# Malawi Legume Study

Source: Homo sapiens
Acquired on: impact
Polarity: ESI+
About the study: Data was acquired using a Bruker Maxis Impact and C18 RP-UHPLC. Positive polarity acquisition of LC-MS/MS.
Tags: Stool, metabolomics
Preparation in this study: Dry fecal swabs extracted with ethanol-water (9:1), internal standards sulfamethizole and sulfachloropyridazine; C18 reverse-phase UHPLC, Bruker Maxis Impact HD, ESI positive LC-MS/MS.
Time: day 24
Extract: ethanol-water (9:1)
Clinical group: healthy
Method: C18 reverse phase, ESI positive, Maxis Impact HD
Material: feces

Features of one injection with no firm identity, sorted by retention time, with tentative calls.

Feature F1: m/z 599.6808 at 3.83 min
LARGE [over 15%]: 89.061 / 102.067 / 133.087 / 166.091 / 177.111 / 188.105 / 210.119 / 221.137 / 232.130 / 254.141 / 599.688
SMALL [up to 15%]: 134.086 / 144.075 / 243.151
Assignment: Small ions: 89.061 C4H9O2+.

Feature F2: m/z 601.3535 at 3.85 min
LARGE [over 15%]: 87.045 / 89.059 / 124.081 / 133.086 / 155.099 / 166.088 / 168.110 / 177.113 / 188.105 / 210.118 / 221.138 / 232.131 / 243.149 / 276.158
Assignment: Small ions: 89.059 C4H9O2+, 87.045 C4H7O2+.

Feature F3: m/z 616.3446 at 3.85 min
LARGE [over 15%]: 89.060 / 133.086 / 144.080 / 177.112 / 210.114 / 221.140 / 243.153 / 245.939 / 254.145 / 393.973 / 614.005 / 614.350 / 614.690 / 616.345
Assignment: Best ion formula, uncertain: C35H46N5O5+. This scan alone may not settle the call.

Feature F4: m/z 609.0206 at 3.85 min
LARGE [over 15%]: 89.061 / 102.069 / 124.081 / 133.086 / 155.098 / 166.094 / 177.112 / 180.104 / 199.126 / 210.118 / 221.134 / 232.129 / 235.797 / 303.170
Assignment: Small ions: 89.061 C4H9O2+.

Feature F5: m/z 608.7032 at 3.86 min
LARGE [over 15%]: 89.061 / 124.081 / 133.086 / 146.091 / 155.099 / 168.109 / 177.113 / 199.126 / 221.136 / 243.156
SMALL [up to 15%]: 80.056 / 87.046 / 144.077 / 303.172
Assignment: Small ions: 146.091 C5H12N3O2+, 89.061 C4H9O2+.

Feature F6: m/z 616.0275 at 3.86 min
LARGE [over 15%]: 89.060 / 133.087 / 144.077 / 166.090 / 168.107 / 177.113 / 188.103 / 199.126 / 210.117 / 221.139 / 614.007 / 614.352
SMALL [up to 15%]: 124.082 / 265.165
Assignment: Likely inorganic or metal-containing ion. This scan alone may not settle the call. (p = 0.72)

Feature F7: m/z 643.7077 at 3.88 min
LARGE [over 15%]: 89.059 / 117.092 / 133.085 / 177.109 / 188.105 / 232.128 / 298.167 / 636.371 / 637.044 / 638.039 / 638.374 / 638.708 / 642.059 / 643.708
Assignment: Small ions: 117.092 C6H13O2+, 89.059 C4H9O2+.

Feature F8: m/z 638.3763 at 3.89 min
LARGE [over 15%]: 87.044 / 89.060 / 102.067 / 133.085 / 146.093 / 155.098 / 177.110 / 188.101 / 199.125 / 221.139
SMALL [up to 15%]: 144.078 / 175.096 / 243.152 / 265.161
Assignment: Small ions: 89.060 C4H9O2+, 87.044 C4H7O2+.

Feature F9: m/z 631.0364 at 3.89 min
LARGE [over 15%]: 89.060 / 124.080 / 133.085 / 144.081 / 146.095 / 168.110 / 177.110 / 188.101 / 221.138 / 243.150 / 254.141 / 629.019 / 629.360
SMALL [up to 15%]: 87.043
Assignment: Small ions: 144.081 C10H10N+, 89.060 C4H9O2+, 87.043 C4H7O2+.

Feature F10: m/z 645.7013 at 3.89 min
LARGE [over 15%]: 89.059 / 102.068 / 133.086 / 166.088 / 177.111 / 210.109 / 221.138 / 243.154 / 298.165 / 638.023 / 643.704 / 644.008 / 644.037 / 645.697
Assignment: Small ions: 166.088 C9H12NO2+, 89.059 C4H9O2+.

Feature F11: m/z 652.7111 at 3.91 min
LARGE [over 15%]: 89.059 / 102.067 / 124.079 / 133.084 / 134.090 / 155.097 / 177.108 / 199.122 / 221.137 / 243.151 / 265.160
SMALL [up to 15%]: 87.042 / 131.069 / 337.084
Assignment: Small ions: 89.059 C4H9O2+.

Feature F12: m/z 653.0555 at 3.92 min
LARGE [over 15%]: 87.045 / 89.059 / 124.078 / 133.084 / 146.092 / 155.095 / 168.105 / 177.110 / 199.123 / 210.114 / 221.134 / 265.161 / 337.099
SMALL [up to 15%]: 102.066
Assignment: Small ions: 102.066 C3H8N3O+, 89.059 C4H9O2+, 87.045 C4H7O2+.

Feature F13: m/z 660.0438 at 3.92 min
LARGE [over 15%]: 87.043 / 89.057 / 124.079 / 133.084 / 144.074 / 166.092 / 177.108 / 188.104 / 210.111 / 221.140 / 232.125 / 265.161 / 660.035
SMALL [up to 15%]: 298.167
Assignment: Small ions: 87.043 C4H7O2+.

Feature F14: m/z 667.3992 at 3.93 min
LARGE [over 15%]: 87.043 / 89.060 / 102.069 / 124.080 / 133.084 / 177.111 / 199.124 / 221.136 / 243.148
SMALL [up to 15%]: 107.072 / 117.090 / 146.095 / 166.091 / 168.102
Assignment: Small ions: 89.060 C4H9O2+, 87.043 C4H7O2+.

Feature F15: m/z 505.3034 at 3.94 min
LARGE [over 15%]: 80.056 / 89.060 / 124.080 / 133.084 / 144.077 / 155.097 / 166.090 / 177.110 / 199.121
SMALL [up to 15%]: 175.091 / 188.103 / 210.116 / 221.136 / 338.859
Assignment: Small ions: 89.060 C4H9O2+.

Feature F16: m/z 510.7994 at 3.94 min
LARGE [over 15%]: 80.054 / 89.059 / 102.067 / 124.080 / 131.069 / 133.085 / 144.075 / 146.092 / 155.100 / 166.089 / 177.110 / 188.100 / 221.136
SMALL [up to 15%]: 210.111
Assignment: Small ions: 89.059 C4H9O2+.

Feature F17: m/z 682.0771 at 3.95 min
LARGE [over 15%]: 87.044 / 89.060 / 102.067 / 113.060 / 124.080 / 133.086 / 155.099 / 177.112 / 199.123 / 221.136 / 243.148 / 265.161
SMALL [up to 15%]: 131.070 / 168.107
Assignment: Small ions: 89.060 C4H9O2+, 87.044 C4H7O2+.

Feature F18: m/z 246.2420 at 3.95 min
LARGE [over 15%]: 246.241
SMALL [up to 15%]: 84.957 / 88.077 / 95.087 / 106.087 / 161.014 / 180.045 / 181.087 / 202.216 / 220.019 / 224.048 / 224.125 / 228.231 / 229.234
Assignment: Best ion formula, uncertain: C14H32NO2+.

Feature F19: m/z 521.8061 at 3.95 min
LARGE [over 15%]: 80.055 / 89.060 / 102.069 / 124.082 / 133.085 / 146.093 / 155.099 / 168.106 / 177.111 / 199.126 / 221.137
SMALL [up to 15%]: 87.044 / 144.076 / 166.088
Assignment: Small ions: 144.076 C5H10N3O2+, 89.060 C4H9O2+, 87.044 C4H7O2+.

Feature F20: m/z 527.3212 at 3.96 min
LARGE [over 15%]: 89.060 [C4H9O2+] / 102.066 / 124.079 / 133.086 [C6H13O3+] / 146.095 / 155.097 / 166.090 / 177.112 [C8H17O4+] / 188.104 / 199.126 / 210.117 / 221.136 / 232.127
SMALL [up to 15%]: 144.077
Assignment: Best ion formula, uncertain: C28H47O9+. This scan alone may not settle the call. (p = 0.78)

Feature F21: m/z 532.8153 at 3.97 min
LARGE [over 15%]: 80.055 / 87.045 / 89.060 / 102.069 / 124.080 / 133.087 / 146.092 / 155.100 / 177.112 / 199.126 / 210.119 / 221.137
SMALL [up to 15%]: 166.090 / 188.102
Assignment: Small ions: 89.060 C4H9O2+, 87.045 C4H7O2+.

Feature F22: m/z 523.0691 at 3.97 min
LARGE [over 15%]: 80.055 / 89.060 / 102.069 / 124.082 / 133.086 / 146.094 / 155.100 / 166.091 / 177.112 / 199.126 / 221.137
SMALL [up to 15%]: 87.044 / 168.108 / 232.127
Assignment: Small ions: 89.060 C4H9O2+, 87.044 C4H7O2+.

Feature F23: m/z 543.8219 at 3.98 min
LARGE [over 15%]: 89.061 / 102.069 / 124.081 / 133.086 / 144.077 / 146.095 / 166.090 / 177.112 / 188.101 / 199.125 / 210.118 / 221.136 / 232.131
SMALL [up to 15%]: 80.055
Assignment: Small ions: 89.061 C4H9O2+.

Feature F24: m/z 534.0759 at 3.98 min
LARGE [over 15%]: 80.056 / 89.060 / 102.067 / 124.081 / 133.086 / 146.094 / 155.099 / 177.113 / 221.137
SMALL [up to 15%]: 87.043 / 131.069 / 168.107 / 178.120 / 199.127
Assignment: Small ions: 89.060 C4H9O2+, 87.043 C4H7O2+.

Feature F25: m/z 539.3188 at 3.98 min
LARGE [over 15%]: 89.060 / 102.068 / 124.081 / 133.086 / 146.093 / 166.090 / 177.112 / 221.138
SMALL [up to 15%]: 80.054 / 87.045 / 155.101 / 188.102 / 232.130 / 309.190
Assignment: Small ions: 89.060 C4H9O2+, 87.045 C4H7O2+.

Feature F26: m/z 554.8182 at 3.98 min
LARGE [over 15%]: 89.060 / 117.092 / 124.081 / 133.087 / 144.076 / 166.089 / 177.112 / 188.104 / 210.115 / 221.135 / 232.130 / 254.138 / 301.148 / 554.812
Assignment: Small ions: 144.076 C5H10N3O2+, 133.087 C6H13O3+, 89.060 C4H9O2+.

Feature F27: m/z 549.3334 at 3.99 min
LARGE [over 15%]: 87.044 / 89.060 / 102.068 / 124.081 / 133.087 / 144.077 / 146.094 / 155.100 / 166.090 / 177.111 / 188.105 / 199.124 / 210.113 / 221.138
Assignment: Small ions: 89.060 C4H9O2+, 87.044 C4H7O2+.

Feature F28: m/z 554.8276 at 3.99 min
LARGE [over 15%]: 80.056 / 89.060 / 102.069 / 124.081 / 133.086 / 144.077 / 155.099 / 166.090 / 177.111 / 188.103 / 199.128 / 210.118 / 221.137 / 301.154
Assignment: Small ions: 89.060 C4H9O2+.

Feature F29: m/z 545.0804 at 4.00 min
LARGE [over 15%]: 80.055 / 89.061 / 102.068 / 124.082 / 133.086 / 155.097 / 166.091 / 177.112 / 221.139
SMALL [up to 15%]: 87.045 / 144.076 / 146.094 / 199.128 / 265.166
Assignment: Small ions: 144.076 C5H10N3O2+, 89.061 C4H9O2+, 87.045 C4H7O2+.
